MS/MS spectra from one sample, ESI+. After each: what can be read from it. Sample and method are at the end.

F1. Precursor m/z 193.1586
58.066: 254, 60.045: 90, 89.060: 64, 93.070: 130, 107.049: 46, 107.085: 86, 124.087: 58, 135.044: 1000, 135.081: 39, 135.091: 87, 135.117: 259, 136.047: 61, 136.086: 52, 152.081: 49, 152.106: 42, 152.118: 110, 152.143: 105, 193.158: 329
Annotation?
Ion formula probably C13H21O+. Much of the strong signal is not assigned to this ion. Elutes at 13.8 min.

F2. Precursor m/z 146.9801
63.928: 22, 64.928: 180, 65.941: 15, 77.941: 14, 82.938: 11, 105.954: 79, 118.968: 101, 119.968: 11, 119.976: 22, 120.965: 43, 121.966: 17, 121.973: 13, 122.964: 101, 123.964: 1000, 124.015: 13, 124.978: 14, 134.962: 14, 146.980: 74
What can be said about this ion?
Reads as inorganic or metal-containing ion. Estimated probability 0.80. Elutes at 14.1 min.

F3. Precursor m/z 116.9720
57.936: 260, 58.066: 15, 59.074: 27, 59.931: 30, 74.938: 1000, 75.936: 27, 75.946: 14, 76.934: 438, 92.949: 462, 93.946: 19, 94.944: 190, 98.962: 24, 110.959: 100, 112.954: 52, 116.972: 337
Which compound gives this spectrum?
Reads as inorganic or metal-containing ion. Estimated probability 0.80. Elutes at 14.0 min.

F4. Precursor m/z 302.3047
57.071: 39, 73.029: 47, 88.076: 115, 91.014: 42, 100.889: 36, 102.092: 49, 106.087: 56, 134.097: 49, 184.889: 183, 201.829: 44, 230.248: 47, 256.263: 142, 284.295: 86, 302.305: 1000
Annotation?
The ion is C18H40NO2+. Elutes at 13.9 min.

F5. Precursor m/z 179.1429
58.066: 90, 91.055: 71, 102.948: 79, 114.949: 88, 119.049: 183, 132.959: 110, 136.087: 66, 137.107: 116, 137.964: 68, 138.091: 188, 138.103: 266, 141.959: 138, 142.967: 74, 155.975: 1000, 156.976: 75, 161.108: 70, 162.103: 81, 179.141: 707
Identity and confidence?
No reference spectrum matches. No formula scored well. By mass alone: 138.103 C7H12N3+, 136.087 C7H10N3+, 91.055 C7H7+. Elutes at 13.8 min.

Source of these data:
Organism listed for the study: Rattus norvegicus
Acquired on: Q Exactive
Sample metadata: method: wash method
Dataset: ONR Primary - Stool and Plasma
Tags: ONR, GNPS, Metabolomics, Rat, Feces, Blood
